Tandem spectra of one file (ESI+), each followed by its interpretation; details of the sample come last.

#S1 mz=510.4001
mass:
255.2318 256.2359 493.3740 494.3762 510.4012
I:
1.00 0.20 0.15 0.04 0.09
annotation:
[C16H31O2+] - [C26H53O8+] - [precursor]
Call: Tentatively CCCCCCCCCCCCCC(=O)OCCOCCOCCOCCOCCOCCO or a related isomer (C26H52O8, [M+NH4]+). Likely class: Fatty Acyls. RT = 7.0 min.
Structure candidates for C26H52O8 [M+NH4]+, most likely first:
CCCCCCCCCCCCCC(=O)OCCOCCOCCOCCOCCOCCO, p=60%
other, p=40%

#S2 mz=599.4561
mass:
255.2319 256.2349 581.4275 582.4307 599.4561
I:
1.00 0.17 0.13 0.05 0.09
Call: Best ion formula, uncertain: C31H65O10+. What was isolated is the M+2 isotope of that ion. RT = 7.0 min

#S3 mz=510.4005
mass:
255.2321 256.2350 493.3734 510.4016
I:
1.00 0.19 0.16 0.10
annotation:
[C16H31O2+] - [C26H53O8+] [precursor]
Call: Tentatively CCCCCCCCCCCCCC(=O)OCCOCCOCCOCCOCCOCCO or a related isomer (C26H52O8, [M+NH4]+). Likely class: Fatty Acyls. RT = 7.0 min.
Structure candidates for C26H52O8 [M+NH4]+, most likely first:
CCCCCCCCCCCCCC(=O)OCCOCCOCCOCCOCCOCCO, p=60%
other, p=40%

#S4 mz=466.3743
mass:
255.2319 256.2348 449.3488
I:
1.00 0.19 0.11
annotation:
[C16H31O2+] - [C24H49O7+]
Call: Tentatively CCCCCCCCCCCCCC(=O)OCCOCCOCCOCCOCCO or a related isomer (C24H48O7, [M+NH4]+). Likely class: Fatty Acyls. RT = 7.0 min.
Structure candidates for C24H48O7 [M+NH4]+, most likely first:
CCCCCCCCCCCCCC(=O)OCCOCCOCCOCCOCCO, p=67%
other, p=33%

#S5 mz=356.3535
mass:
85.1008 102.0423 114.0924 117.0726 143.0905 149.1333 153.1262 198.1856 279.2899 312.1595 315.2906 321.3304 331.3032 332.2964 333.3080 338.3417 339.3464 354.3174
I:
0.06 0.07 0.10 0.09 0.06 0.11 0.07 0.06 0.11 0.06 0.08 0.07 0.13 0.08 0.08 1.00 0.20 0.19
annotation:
[C6H13+] - - - - - [C10H17O+] [C12H24NO+] - - - - - - - [C22H44NO+] - -
Call: C22H46NO2+; most likely C22H45NO2 as [M+H]+. No structure assigned. RT = 7.1 min

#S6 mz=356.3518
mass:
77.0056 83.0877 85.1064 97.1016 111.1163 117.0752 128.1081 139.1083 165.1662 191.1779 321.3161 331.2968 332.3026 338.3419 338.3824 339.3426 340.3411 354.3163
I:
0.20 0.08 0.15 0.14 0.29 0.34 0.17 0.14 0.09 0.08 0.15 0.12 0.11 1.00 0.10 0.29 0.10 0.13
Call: The ion is C22H46NO2+. RT = 7.1 min

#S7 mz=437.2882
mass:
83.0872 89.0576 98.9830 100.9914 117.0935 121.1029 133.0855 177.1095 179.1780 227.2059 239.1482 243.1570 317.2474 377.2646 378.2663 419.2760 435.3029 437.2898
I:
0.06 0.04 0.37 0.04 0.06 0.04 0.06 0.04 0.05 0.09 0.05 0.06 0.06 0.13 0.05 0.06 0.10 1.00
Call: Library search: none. No formula scored well. Precursor loses H2O to 419.2760, C2H4O2 to 377.2646. RT = 7.3 min

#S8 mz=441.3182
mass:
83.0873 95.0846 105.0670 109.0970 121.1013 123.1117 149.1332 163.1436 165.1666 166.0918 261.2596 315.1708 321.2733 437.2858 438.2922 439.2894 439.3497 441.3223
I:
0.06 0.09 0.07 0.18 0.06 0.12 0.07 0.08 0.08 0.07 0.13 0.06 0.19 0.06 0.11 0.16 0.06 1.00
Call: Best ion formula, uncertain: C25H45O6+. This scan alone may not settle the call. RT = 7.3 min

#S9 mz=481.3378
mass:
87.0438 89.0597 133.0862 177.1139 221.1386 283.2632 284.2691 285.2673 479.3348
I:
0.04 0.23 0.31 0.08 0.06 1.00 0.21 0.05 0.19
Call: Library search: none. No formula scored well. Small ions: 89.0597 C4H9O2+. Often a marker: 89.0597 (polyethylene glycol unit); isomers are possible. RT = 7.3 min

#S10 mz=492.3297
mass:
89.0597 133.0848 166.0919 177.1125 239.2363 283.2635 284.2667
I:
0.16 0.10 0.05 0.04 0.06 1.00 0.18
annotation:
- - - - [C16H31O+] [C18H35O2+] -
Call: Best ion formula, uncertain: C28H46NO6+. This scan alone may not settle the call. RT = 7.3 min

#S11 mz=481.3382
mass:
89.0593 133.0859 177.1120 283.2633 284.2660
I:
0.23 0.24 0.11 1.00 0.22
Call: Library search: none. No formula scored well. Small ions: 89.0593 C4H9O2+. Often a marker: 89.0593 (polyethylene glycol unit); isomers are possible. RT = 7.3 min

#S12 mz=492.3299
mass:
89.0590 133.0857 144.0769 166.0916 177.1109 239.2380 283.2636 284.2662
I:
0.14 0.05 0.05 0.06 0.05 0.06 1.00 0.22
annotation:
- - - - - [C16H31O+] [C18H35O2+] -
Call: Best ion formula, uncertain: C28H46NO6+. This scan alone may not settle the call. RT = 7.4 min

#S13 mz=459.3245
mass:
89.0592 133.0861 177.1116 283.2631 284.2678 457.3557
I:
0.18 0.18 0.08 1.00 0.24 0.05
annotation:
- - - [C18H35O2+] - -
Call: Best ion formula, uncertain: C27H43N2O4+. This scan alone may not settle the call. RT = 7.4 min

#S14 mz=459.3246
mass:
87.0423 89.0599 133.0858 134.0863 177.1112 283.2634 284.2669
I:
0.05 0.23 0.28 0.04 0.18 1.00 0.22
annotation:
- - - - - [C18H35O2+] -
Call: Best ion formula, uncertain: C27H43N2O4+. This scan alone may not settle the call. RT = 7.4 min

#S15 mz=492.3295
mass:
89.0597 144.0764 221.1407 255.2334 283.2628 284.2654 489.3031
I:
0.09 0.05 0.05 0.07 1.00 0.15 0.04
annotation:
- - - - [C18H35O2+] - -
Call: Best ion formula, uncertain: C28H46NO6+. This scan alone may not settle the call. RT = 7.4 min

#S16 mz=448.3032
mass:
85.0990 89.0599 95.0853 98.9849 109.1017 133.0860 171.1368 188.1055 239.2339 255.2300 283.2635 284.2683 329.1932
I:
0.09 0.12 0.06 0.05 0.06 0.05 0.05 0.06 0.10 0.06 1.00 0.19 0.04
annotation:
- - [C7H11+] - [C8H13+] - [C10H19O2+] [C12H14NO+] - [C16H31O2+] [C18H35O2+] - -
Call: Best ion formula, uncertain: C26H42NO5+. This scan alone may not settle the call. RT = 7.4 min

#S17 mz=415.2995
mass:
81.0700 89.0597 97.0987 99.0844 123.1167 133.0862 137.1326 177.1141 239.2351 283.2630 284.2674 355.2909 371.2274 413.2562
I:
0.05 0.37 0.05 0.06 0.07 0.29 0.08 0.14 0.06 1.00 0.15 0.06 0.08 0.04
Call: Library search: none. No formula scored well. Small ions: 137.1326 C10H17+, 123.1167 C9H15+, 89.0597 C4H9O2+, 81.0700 C6H9+. Often a marker: 89.0597 (polyethylene glycol unit); isomers are possible. RT = 7.4 min

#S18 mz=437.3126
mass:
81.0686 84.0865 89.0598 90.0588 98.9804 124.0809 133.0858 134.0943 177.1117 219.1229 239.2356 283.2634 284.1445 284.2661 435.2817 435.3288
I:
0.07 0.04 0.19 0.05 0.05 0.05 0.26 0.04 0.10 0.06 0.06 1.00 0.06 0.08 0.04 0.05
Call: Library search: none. Formula candidates: C22H45O8+ (55% of fragment height). Small ions: 89.0598 C4H9O2+. Often a marker: 89.0598 (polyethylene glycol unit); isomers are possible. RT = 7.4 min

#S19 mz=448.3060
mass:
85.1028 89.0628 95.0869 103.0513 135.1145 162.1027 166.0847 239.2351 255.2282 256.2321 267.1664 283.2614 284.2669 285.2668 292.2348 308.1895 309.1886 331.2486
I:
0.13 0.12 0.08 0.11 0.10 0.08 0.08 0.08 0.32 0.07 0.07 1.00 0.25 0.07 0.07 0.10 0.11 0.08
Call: Best ion formula, uncertain: C26H42NO5+. This scan alone may not settle the call. Much of the strong signal is not assigned to this ion. RT = 7.4 min

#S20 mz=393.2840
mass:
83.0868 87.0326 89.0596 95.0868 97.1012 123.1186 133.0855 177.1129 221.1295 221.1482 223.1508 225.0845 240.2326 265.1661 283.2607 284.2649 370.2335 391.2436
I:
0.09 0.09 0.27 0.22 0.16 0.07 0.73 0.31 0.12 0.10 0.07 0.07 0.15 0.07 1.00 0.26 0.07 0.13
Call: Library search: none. No formula scored well. Small ions: 97.1012 C7H13+, 89.0596 C4H9O2+. Often a marker: 89.0596 (polyethylene glycol unit); isomers are possible. RT = 7.4 min

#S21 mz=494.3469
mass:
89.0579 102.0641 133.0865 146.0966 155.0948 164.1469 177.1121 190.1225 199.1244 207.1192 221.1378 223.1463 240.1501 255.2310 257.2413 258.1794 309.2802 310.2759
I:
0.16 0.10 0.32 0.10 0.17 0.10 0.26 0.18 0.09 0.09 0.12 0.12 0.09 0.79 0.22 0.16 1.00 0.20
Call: Best ion formula, uncertain: C28H48NO6+. This scan alone may not settle the call. RT = 7.4 min

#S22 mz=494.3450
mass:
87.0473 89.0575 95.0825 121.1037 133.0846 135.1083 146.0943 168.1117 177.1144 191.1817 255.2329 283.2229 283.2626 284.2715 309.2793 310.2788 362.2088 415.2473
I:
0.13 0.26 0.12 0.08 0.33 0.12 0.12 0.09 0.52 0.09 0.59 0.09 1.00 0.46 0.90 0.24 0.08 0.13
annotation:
- - - - - - - - - - [C16H31O2+] - [C18H35O2+] - [C20H37O2+] - - -
Call: Best ion formula, uncertain: C28H48NO6+. This scan alone may not settle the call. RT = 7.5 min

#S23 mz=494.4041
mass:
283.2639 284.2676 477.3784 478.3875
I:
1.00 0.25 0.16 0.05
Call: The ion is C26H56NO7+. Much of the strong signal is not assigned to this ion. RT = 7.6 min

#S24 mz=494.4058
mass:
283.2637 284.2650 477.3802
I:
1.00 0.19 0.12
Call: The ion is C26H56NO7+. Much of the strong signal is not assigned to this ion. RT = 7.6 min

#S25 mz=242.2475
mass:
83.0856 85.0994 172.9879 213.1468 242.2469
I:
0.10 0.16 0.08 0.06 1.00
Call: The ion is C15H32NO+. This scan alone may not settle the call. RT = 7.6 min

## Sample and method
Sample origin: Homo sapiens
MS platform: maXis
Study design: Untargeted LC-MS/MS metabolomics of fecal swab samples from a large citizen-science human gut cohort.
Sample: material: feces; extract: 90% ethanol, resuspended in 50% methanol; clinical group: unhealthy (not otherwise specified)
Project: AmericanGut3K dataset
